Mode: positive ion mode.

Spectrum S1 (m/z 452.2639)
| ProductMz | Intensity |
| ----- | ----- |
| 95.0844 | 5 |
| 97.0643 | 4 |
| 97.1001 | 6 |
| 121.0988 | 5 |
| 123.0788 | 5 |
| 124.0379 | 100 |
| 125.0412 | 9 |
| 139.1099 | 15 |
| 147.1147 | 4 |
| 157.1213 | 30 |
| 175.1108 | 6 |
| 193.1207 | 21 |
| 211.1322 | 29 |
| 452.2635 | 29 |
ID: Low-mass fragments fit 157.1213 C9H17O2+, 97.1001 C7H13+. RT = 212 s

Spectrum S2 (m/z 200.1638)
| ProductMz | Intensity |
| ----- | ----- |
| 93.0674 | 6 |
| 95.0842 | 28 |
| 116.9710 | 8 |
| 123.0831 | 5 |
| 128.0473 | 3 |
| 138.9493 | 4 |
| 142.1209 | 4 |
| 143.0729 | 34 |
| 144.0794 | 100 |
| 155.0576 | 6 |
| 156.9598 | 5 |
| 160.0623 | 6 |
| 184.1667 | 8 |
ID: Tentative composition C11H22NO2+. Much of the strong signal is not assigned to this ion. RT = 188 s

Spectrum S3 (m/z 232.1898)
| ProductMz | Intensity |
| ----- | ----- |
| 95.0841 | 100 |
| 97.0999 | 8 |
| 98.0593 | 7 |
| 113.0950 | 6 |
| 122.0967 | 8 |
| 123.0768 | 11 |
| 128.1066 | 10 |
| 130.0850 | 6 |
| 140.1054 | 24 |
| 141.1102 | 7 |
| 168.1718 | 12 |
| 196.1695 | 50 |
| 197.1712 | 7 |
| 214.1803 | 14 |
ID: Tentative composition C12H26NO3+. RT = 187 s

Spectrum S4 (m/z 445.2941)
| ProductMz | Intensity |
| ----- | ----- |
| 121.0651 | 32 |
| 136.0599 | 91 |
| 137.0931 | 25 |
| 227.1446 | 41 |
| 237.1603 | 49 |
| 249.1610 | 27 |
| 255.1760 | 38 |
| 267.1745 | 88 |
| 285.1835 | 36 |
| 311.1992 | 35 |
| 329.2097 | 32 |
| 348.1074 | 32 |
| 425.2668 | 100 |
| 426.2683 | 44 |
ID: Tentative composition C27H41O5+. RT = 209 s

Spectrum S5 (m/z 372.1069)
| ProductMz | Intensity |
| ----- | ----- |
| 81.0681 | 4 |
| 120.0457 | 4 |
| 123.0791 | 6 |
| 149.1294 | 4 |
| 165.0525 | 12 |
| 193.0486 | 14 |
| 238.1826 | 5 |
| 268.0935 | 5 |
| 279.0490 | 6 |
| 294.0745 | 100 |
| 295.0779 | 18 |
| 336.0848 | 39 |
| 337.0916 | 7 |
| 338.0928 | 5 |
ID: Tentative composition C19H18NO7+. Confidence 0.67. RT = 207 s.
Possible structures for C19H17NO7 [M+H]+ (probability): COc1ccc2c(c1OC)C(=O)OC2Nc1cc2c(cc1C(C)=O)OCO2: 0.38 | not listed: 0.62

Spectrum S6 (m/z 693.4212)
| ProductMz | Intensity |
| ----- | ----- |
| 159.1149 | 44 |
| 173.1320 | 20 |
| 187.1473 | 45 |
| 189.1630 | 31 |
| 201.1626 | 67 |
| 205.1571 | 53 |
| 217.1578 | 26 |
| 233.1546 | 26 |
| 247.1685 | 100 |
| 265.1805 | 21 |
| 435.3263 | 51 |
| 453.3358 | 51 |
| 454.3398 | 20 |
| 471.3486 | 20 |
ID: The ion is C38H61O11+. Confidence 0.92. RT = 214 s

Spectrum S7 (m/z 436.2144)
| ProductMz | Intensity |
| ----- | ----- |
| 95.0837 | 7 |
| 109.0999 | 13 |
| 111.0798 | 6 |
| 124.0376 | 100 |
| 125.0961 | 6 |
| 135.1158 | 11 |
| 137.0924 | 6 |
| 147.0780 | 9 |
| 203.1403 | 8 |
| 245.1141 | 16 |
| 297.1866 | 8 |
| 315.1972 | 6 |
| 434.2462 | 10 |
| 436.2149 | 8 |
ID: Low-mass fragments fit 135.1158 C10H15+, 111.0798 C7H11O+, 109.0999 C8H13+, 95.0837 C7H11+. RT = 213 s

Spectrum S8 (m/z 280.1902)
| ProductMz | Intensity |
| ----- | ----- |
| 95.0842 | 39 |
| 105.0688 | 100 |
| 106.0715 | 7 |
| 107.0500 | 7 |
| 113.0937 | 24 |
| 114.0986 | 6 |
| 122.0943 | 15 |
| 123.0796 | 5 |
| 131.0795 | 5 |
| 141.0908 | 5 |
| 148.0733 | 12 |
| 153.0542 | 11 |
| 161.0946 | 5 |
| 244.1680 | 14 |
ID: C16H26NO3+; most likely C16H25NO3 as [M+H]+. No structure assigned. Confidence 0.89. RT = 197 s

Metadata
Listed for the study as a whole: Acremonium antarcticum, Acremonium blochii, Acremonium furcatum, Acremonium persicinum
Instrument: impact HD
Preparation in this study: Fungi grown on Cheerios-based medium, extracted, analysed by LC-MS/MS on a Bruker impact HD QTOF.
Method: LC-MS/MS, Bruker impact HD
Medium: Cheerios-based medium
Data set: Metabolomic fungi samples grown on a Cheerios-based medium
Tags: Metabolomic, fungi, Microbes, Cheerios
